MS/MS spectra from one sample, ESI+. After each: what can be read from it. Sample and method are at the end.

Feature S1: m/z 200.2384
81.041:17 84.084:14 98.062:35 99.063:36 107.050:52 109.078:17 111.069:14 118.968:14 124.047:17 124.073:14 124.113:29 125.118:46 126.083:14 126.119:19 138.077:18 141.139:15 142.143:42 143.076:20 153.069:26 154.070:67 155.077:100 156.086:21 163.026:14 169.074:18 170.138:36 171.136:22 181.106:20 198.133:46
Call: Ion formula probably C13H30N+. A better scan would help confirm this. Much of the strong signal is not assigned to this ion. tR 111 s.

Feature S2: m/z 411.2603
116.071:20[C5H10NO2+] 171.149:11[C9H19N2O+] 199.143:3 213.124:100[C10H17N2O3+] 214.126:9
Call: [M+H]+ of C20H34N4O5; probably CC(C)C(N)C(=O)NC(C(=O)N1CCCC1C(=O)N1CCCC1C(=O)O)C(C)C or a near isomer. Class: Polypeptides. tR 114 s.
Ranked candidates for C20H34N4O5 [M+H]+: 0.78 CC(C)C(N)C(=O)NC(C(=O)N1CCCC1C(=O)N1CCCC1C(=O)O)C(C)C; 0.22 something else

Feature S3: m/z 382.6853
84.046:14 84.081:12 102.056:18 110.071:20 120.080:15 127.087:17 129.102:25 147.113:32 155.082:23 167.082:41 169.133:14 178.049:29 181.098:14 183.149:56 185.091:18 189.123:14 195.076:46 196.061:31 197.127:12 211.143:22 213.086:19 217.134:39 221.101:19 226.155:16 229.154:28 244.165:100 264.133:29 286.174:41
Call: Fragments with one fitting formula: 102.056 C4H8NO2+, 84.081 C5H10N+, 84.046 C4H6NO+. No formula scored well. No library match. tR 115 s.

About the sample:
Source given for the study: environmental samples
Acquired on: maXis
Preparation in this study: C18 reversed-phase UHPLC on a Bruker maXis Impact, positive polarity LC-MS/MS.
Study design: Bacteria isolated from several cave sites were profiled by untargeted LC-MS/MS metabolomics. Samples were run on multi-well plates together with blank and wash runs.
Setting: cave
Material: bacterial isolate
Data set: Cave Bacteria Metabolic Profiling
Tags: Cave Bacteria
